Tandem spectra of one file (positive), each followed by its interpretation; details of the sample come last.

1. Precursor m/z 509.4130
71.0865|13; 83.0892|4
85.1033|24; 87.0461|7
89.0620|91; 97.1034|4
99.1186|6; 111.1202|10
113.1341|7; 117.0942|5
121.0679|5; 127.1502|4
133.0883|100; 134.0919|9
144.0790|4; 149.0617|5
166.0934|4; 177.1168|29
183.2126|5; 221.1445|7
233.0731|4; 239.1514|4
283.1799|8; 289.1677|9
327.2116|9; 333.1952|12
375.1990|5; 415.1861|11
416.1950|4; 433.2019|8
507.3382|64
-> Fragments with one fitting formula: 113.1341 C8H17+, 99.1186 C7H15+, 87.0461 C4H7O2+, 71.0865 C5H11+. No formula scored well. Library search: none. Eluted at 438 s.

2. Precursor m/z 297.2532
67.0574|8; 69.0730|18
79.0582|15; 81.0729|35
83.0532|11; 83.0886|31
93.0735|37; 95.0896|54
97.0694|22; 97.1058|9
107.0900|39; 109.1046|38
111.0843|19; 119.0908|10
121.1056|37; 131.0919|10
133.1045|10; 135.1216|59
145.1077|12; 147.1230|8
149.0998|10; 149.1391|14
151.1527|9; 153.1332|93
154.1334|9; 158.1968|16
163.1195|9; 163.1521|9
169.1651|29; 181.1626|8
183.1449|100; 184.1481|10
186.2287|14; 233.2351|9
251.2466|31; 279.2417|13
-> Precursor loses H2O to 279.2417, CH2O2 to 251.2466. No formula scored well. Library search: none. Eluted at 427 s.

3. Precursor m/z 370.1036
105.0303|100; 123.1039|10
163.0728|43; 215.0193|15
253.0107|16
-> Tentative formulas, best first: C18H16N3O6+ (score 0.32, explains 100%). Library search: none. Eluted at 399 s.

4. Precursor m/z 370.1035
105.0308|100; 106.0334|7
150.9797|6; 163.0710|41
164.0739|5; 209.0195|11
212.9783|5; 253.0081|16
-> Ion formula probably C18H21KNO5+. Another ion of the same compound would help confirm this. Eluted at 396 s.

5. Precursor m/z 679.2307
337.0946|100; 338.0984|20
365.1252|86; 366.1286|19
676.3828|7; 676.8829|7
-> Tentative formulas, best first: C26H39N4O17+ (score 0.09, explains 82%). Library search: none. Eluted at 400 s.

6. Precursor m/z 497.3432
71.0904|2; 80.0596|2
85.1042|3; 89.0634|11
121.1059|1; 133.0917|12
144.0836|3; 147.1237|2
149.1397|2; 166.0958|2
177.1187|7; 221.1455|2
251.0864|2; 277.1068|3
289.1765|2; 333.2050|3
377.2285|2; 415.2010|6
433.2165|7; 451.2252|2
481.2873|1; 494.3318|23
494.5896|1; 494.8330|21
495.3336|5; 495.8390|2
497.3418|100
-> Fragments with one fitting formula: 149.1397 C5H17N4O+, 147.1237 C5H15N4O+. No formula scored well. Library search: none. Eluted at 434 s.

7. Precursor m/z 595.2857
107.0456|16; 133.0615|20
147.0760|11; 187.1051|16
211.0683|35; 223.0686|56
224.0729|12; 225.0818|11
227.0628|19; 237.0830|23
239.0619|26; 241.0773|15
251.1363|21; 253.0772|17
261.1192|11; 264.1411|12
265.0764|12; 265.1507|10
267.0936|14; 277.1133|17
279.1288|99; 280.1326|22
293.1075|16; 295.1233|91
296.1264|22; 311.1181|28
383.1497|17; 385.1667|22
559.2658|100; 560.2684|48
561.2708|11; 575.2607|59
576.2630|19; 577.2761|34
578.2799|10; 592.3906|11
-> Precursor loses H2O to 577.2761, 2 H2O to 559.2658. Tentative formulas, best first: C29H43N2O11+ (score 0.24, explains 100%). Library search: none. Eluted at 404 s.

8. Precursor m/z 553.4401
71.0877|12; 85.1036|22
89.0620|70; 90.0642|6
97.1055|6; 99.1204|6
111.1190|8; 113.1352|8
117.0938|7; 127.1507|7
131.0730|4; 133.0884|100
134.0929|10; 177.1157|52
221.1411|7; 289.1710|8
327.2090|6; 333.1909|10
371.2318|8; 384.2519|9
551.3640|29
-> Ion formula probably C28H61N2O8+. Another ion of the same compound would help confirm this. (p = 0.84). Eluted at 439 s.

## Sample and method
Species: Homo sapiens
Mass spectrometer: maXis
Preparation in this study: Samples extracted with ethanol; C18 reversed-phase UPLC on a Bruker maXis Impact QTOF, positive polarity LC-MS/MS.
Run details: method: C18 RP-UPLC maXis Impact positive mode; clinical group: healthy late preterm infant; material: oral cavity swab
